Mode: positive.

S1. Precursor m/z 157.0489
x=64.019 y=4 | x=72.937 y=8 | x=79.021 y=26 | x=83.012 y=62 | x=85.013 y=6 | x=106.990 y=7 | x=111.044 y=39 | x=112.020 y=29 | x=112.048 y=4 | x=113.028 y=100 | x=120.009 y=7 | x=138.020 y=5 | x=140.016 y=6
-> Tentative composition C7H9O4+. This scan alone may not settle the call. Much of the strong signal is not assigned to this ion. RT = 0.6 min

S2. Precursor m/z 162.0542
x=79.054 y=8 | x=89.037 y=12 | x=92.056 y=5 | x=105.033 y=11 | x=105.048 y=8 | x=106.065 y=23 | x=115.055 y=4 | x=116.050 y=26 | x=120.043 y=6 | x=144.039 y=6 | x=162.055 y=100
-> Ion C9H8NO2+, likely [M+H]+ of C9H7NO2; structure open. (p = 0.90). RT = 1.1 min.
Assigned peaks: 79.054 = C6H7+ (loss of C3HNO2); 89.037 = C7H5+ (loss of C2H3NO2); 105.033 = C7H5O+ (loss of C2H3NO); 106.065 = C7H8N+ (loss of C2O2); 116.050 = C8H6N+ (loss of CH2O2); 120.043 = C7H6NO+ (loss of C2H2O); 162.055 = C9H8NO2+ (precursor)

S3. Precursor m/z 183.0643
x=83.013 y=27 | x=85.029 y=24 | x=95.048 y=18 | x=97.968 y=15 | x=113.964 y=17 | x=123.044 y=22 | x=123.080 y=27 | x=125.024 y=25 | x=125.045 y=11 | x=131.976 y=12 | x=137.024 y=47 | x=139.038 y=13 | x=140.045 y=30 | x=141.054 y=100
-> Tentative composition C9H11O4+. (p = 0.68). RT = 1.3 min.
Assigned peaks: 83.013 = C4H3O2+; 85.029 = C4H5O2+ (loss of C5H6O2); 95.048 = C6H7O+ (loss of C3H4O3); 125.024 = C6H5O3+ (loss of C3H6O); 139.038 = C7H7O3+ (loss of C2H4O); 140.045 = C7H8O3+•; 141.054 = C7H9O3+ (loss of C2H2O)

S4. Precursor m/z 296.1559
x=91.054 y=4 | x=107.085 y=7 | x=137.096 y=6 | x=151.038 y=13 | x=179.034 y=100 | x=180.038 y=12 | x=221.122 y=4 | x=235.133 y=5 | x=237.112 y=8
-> Small ions: 137.096 C9H13O+. RT = 1.9 min

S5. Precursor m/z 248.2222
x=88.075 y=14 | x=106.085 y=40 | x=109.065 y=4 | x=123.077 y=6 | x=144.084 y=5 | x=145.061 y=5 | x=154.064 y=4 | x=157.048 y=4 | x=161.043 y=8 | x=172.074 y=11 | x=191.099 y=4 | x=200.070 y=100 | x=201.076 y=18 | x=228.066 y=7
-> Small ions: 106.085 C4H12NO2+, 88.075 C4H10NO+. RT = 2.4 min

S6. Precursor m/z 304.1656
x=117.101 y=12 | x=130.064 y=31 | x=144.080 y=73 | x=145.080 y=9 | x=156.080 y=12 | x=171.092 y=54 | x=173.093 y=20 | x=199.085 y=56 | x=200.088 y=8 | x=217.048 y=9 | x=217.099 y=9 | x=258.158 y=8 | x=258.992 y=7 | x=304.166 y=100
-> Tentative composition C16H22N3O3+. This spectrum alone may not be enough to confirm it. (p = 0.71). RT = 2.4 min.
Assigned peaks: 117.101 = C5H13N2O+; 130.064 = C9H8N+; 144.080 = C10H10N+; 156.080 = C11H10N+; 171.092 = C11H11N2+; 173.093 = C10H11N3+•; 199.085 = C12H11N2O+; 258.158 = C15H20N3O+ (loss of CH2O2); 304.166 = C16H22N3O3+ (precursor)
Possible structures for C16H21N3O3 [M+H]+ (probability): Val-trp, CC(C)C(N)C(=O)NC(Cc1c[nH]c2ccccc12)C(=O)O (54%); none of these (46%)

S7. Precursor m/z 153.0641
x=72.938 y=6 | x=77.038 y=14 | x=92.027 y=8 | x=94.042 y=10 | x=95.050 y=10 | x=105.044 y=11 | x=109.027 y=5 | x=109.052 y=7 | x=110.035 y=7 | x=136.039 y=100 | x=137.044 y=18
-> Small ions: 110.035 C4H4N3O+, 77.038 C6H5+. RT = 2.6 min

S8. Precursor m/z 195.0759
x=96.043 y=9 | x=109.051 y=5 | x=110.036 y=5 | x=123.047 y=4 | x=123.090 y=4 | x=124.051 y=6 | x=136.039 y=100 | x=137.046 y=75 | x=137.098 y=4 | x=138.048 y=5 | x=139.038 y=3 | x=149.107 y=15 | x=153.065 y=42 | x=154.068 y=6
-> Ion C9H11N2O3+, likely [M+H]+ of C9H10N2O3; structure open. (p = 0.79). RT = 2.6 min.
Assigned peaks: 136.039 = C7H6NO2+ (loss of C2H5NO); 137.046 = C7H7NO2+•; 153.065 = C7H9N2O2+ (loss of C2H2O)

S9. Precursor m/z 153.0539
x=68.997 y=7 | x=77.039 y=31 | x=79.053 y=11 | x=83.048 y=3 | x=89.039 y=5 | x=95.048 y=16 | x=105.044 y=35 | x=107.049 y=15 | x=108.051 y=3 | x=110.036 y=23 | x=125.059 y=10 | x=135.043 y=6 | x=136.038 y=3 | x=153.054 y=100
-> Losses from the precursor: H2O to 135.043, CO to 125.059, CH2O2 to 107.049, C2H2O3 to 79.053. Small ions: 125.059 C7H9O2+, 107.049 C7H7O+, 105.044 C6H5N2+. RT = 2.7 min

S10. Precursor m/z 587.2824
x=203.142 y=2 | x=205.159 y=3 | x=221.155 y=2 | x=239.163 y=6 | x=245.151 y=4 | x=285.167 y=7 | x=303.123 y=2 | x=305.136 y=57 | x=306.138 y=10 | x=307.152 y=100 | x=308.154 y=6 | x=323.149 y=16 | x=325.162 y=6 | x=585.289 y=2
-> Tentative composition C30H44NaO10+. RT = 2.9 min

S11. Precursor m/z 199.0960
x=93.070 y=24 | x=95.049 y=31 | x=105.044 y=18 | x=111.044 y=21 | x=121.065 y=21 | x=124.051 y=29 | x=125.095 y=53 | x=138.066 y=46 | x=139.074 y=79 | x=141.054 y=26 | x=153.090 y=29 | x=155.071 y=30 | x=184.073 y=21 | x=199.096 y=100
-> Tentative composition C10H15O4+. (p = 0.86). RT = 2.9 min.
Assigned peaks: 93.070 = C7H9+; 95.049 = C6H7O+; 111.044 = C6H7O2+ (loss of C4H8O2); 124.051 = C7H8O2+•; 125.095 = C8H13O+ (loss of C2H2O3); 138.066 = C8H10O2+•; 139.074 = C8H11O2+ (loss of C2H4O2); 141.054 = C7H9O3+ (loss of C3H6O); 153.090 = C9H13O2+ (loss of CH2O2); 155.071 = C8H11O3+ (loss of C2H4O); 184.073 = C9H12O4+•; 199.096 = C10H15O4+ (precursor)

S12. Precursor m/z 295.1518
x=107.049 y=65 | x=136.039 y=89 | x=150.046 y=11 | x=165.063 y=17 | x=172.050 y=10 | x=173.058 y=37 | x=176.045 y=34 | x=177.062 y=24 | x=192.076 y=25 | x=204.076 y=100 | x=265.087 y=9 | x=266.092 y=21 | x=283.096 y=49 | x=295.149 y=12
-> Small ions: 107.049 C7H7O+. RT = 3.0 min

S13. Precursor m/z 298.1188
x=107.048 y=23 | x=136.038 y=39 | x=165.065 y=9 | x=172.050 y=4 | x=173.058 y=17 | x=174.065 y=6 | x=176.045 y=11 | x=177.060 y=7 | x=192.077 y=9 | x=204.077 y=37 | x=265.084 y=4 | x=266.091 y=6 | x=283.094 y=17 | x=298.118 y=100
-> Tentatively Chrysotriazole B, COc1cc(O)ccc1-n1ncnc1Cc1ccc(O)cc1 (C16H15N3O3, [M+H]+). (p = 0.58). RT = 3.0 min.
Assigned peaks: 107.048 = C7H7O+; 136.038 = C7H6NO2+; 165.065 = C8H9N2O2+; 172.050 = C9H6N3O+; 173.058 = C11H9O2+; 176.045 = C8H6N3O2+; 192.077 = C9H10N3O2+; 204.077 = C10H10N3O2+ (loss of C6H6O); 265.084 = C15H11N3O2+•; 266.091 = C15H12N3O2+ (loss of CH4O); 283.094 = C15H13N3O3+•; 298.118 = C16H16N3O3+ (precursor)
Possible structures for C16H15N3O3 [M+H]+ (probability): Chrysotriazole B, COc1cc(O)ccc1-n1ncnc1Cc1ccc(O)cc1 (58%); none of these (42%)

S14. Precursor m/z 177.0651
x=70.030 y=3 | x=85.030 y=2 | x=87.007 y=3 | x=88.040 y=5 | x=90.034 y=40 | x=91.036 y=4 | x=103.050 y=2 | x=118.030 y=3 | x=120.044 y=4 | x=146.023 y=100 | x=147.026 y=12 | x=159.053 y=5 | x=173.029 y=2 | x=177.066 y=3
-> Tentatively 3-methyl-1H-quinazoline-2,4-dione, Cn1c(=O)[nH]c2ccccc2c1=O (C9H8N2O2, [M+H]+). (p = 0.63). RT = 3.1 min.
Assigned peaks: 88.040 = C3H6NO2+ (loss of C6H3N); 90.034 = C6H4N+ (loss of C3H5NO2); 177.066 = C9H9N2O2+ (precursor)
Possible structures for C9H8N2O2 [M+H]+ (probability): 3-methyl-1H-quinazoline-2,4-dione, Cn1c(=O)[nH]c2ccccc2c1=O (63%); none of these (37%)

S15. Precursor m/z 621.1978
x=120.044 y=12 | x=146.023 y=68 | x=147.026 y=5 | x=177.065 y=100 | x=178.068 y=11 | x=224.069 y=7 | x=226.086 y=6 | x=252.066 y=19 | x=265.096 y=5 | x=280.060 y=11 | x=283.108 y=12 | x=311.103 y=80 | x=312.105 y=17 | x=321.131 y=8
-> Tentative composition C34H29N4O8+. (p = 0.75). RT = 3.1 min.
Assigned peaks: 120.044 = C7H6NO+; 177.065 = C9H9N2O2+; 224.069 = C14H10NO2+; 226.086 = C14H12NO2+; 265.096 = C16H13N2O2+; 280.060 = C16H10NO4+

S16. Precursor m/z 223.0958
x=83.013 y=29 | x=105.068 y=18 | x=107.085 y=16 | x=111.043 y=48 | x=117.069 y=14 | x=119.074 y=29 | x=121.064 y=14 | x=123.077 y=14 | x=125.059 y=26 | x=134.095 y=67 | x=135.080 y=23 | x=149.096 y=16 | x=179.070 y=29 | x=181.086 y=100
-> Tentative composition C12H15O4+. Possibly formed in the source. (p = 0.69). RT = 3.1 min.
Assigned peaks: 83.013 = C4H3O2+; 107.085 = C8H11+; 111.043 = C6H7O2+; 117.069 = C9H9+; 121.064 = C8H9O+; 125.059 = C7H9O2+ (loss of C5H6O2); 135.080 = C9H11O+ (loss of C3H4O3); 149.096 = C10H13O+ (loss of C2H2O3); 179.070 = C10H11O3+ (loss of C2H4O); 181.086 = C10H13O3+ (loss of C2H2O)

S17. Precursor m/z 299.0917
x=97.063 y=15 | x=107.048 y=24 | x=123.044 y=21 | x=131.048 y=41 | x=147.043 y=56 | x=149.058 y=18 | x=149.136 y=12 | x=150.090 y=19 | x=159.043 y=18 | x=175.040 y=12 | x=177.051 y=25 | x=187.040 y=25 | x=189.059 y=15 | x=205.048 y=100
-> Small ions: 107.048 C7H7O+. RT = 3.2 min

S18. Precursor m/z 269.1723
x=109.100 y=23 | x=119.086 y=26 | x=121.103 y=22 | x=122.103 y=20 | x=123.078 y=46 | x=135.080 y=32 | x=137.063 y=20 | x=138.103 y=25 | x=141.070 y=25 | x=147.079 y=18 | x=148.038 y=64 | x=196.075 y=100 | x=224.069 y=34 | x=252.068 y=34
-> Small ions: 135.080 C9H11O+, 109.100 C8H13+. RT = 3.2 min

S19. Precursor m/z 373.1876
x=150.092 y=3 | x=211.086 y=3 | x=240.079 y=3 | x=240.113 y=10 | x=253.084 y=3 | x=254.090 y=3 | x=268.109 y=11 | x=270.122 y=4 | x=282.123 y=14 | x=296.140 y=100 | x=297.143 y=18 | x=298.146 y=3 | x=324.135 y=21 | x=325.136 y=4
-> Ion C19H25N4O4+, likely [M+H]+ of C19H24N4O4; structure open. RT = 3.3 min

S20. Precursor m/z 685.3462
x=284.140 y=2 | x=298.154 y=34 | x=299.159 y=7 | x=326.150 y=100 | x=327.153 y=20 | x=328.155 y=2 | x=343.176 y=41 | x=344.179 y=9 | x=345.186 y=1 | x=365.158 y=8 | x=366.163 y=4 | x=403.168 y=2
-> Tentative composition C36H45N8O6+. This ion alone may not settle the call. (p = 0.72). RT = 3.3 min.
Assigned peaks: 298.154 = C17H20N3O2+; 326.150 = C20H22O4+•; 343.176 = C18H23N4O3+

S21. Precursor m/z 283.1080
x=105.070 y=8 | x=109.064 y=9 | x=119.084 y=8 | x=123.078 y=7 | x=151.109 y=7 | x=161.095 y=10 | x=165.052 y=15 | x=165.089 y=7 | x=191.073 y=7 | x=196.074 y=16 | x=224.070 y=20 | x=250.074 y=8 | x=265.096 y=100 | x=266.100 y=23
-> Ion C16H15N2O3+, likely [M+H]+ of C16H14N2O3; structure open. This scan alone may not settle the call. (p = 0.74). RT = 3.4 min.
Assigned peaks: 105.070 = C8H9+; 109.064 = C7H9O+; 119.084 = C9H11+; 196.074 = C13H10NO+ (loss of C3H5NO2); 224.070 = C14H10NO2+ (loss of C2H5NO); 265.096 = C16H13N2O2+ (loss of H2O)

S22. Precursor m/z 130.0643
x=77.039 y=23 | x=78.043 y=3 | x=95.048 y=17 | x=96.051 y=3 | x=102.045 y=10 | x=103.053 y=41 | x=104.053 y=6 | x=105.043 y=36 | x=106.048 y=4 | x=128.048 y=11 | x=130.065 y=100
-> Losses from the precursor: HCN to 103.053. Small ions: 77.039 C6H5+. RT = 3.4 min

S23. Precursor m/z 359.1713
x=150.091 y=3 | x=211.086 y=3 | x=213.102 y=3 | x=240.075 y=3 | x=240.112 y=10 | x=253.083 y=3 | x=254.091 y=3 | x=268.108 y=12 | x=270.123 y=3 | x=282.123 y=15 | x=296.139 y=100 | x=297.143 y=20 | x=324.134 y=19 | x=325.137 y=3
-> Tentative composition C18H23N4O4+. RT = 3.5 min

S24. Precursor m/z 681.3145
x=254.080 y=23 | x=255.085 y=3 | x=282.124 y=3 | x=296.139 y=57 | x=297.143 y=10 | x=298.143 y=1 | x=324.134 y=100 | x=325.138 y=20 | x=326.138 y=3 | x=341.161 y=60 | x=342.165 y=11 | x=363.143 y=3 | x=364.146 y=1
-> Ion C36H41N8O6+, likely [2M+H]+ of C18H20N4O3; structure open. This ion alone may not settle the call. (p = 0.84). RT = 3.5 min.
Assigned peaks: 254.080 = C15H12NO3+; 296.139 = C17H18N3O2+; 324.134 = C18H18N3O3+; 341.161 = C20H23NO4+•

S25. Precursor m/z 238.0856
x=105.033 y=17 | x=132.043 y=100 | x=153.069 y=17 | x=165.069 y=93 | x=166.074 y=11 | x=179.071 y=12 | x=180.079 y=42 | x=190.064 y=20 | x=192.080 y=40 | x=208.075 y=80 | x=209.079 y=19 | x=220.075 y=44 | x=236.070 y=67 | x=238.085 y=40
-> Ion C15H12NO2+, likely [M+H]+ of C15H11NO2; structure open. (p = 0.83). RT = 3.5 min.
Assigned peaks: 105.033 = C7H5O+; 132.043 = C8H6NO+; 153.069 = C12H9+ (loss of C3H3NO2); 165.069 = C13H9+ (loss of C2H3NO2); 180.079 = C13H10N+ (loss of C2H2O2); 190.064 = C14H8N+ (loss of CH4O2); 192.080 = C14H10N+ (loss of CH2O2); 208.075 = C14H10NO+ (loss of CH2O); 220.075 = C15H10NO+ (loss of H2O); 238.085 = C15H12NO2+ (precursor)

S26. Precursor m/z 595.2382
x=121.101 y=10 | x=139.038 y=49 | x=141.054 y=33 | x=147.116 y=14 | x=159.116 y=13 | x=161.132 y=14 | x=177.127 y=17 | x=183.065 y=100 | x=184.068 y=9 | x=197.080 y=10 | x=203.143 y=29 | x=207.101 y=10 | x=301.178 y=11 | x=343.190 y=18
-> Tentative composition C29H39O13+. (p = 0.70). RT = 3.6 min.
Assigned peaks: 121.101 = C9H13+; 139.038 = C7H7O3+; 141.054 = C7H9O3+; 147.116 = C11H15+; 159.116 = C12H15+; 161.132 = C12H17+; 177.127 = C12H17O+; 183.065 = C9H11O4+; 203.143 = C14H19O+; 207.101 = C12H15O3+; 301.178 = C19H25O3+

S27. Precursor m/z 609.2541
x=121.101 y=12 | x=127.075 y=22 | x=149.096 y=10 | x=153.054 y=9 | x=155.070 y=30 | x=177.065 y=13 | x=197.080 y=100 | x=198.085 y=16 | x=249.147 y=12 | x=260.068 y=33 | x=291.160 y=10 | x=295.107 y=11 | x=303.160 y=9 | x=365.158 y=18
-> Ion C30H41O13+, likely [M+H]+ of C30H40O13; structure open. (p = 0.77). RT = 3.6 min.
Assigned peaks: 121.101 = C9H13+; 127.075 = C7H11O2+; 149.096 = C10H13O+; 153.054 = C8H9O3+; 155.070 = C8H11O3+; 249.147 = C15H21O3+; 365.158 = C19H25O7+

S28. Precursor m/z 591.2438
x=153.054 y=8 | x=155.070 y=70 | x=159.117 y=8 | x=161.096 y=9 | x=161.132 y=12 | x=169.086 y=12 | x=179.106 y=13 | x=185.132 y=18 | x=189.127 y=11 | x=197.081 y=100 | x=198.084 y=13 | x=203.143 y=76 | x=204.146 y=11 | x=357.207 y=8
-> Small ions: 169.086 C9H13O3+, 161.132 C12H17+, 155.070 C8H11O3+, 153.054 C8H9O3+. RT = 3.7 min

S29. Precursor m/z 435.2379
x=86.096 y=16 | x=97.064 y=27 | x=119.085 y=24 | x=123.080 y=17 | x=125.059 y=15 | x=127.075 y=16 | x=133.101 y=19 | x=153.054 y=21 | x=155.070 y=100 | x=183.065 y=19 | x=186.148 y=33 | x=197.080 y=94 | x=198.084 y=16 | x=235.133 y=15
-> Small ions: 155.070 C8H11O3+, 153.054 C8H9O3+, 133.101 C10H13+, 127.075 C7H11O2+, 125.059 C7H9O2+, 119.085 C9H11+, 97.064 C6H9O+, 86.096 C5H12N+. RT = 3.7 min

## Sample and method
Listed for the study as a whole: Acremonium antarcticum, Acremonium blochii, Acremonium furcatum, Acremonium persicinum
Mass spectrometer: impact HD
Preparation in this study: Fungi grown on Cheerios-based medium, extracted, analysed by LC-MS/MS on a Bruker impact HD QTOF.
Medium: Cheerios-based medium
Method: LC-MS/MS, Bruker impact HD
Title: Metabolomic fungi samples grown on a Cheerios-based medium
Keywords: Metabolomic, fungi, Microbes, Cheerios
